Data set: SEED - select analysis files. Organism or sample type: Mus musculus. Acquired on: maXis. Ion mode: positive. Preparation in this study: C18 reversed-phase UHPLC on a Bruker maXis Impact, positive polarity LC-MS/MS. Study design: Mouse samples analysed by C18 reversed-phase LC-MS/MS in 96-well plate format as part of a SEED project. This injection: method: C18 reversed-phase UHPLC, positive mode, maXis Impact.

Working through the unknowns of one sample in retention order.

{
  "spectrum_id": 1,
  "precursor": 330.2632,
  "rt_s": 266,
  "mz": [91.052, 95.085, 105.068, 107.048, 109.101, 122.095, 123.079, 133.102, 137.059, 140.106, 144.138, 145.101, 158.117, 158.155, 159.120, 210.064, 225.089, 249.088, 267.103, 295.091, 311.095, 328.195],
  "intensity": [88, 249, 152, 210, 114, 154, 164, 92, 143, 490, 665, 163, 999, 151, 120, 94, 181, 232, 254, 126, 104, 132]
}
Main product ions: 158.117 C8H16NO2+, 144.138 C8H18NO+, 140.106 C8H14NO+, 123.079 C8H11O+, 107.048 C7H7O+, 95.085 C7H11+. Likely formula C18H35NO4 ([M+H]+, ion C18H36NO4+). Confidence 0.74.

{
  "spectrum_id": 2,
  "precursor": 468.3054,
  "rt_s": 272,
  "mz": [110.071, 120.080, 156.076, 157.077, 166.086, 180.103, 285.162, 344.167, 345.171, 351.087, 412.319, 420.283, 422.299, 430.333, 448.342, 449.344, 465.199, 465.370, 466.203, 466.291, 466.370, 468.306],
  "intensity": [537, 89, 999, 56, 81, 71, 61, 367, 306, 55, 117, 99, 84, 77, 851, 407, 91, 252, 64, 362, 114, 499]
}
Tentative composition C24H42N3O6+. This scan alone may not settle the call.

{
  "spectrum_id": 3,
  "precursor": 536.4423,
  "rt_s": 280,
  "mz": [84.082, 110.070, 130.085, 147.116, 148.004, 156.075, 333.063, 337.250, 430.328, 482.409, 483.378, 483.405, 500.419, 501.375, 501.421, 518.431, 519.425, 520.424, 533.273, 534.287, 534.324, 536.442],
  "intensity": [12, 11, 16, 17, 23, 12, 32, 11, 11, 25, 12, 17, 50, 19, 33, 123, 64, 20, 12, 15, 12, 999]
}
Neutral losses: H2O to 518.431, 2 H2O to 500.419, 3 H2O to 482.409. Likely formula C31H57N3O4 ([M+H]+, ion C31H58N3O4+). Class: Steroids and steroid derivatives. Confidence 0.74.
Candidates for C31H57N3O4 [M+H]+, with the chance of each: CC(CCC(=O)NCCCCNCCCN)C1CCC2C3C(O)CC4CC(O)CCC4(C)C3CC(O)C12C (in silico) (8%); CC(CCC(=O)NCCCNCCCCN)C1CCC2C3C(O)C(O)C4CC(O)CCC4(C)C3CCC12C (in silico) (6%); other (86%)
